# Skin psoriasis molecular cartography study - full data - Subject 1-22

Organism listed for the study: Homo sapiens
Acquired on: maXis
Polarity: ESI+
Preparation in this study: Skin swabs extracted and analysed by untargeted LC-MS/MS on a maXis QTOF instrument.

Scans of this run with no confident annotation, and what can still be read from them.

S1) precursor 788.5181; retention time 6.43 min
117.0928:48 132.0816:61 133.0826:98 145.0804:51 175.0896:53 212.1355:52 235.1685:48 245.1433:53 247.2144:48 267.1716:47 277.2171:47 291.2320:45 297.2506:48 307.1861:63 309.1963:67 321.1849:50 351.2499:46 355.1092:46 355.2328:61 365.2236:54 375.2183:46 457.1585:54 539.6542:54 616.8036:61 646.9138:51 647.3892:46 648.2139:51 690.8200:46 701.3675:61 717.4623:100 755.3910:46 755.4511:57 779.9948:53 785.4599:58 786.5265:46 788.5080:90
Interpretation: Best ion formula, uncertain: C39H75NNaO13+. Another ion of the same compound would help confirm this.

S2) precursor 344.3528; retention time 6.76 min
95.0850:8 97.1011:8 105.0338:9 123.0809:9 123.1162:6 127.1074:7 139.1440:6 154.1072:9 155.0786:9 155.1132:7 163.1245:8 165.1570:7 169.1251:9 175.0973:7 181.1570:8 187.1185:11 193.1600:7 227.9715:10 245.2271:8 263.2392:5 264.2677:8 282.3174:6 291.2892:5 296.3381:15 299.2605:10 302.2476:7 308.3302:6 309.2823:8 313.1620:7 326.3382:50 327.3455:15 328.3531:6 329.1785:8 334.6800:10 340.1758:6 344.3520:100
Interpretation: Best ion formula, uncertain: C21H46NO2+. This scan alone may not settle the call.

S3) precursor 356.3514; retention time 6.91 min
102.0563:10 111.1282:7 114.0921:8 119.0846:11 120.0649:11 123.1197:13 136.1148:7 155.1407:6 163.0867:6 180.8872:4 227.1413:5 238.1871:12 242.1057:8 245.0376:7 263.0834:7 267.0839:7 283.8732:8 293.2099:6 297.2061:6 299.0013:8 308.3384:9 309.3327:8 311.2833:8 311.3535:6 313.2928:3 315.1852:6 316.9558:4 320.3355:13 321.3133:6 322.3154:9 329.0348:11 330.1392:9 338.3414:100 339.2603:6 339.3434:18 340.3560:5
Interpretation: Ion C22H46NO2+, likely [M+H]+ of C22H45NO2; structure open. Estimated probability 0.72.
Peaks:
114.0921: C6H12NO+
119.0846: C9H11+
321.3133: C22H41O+ (loss of H2O + NH3)
338.3414: C22H44NO+ (loss of H2O)
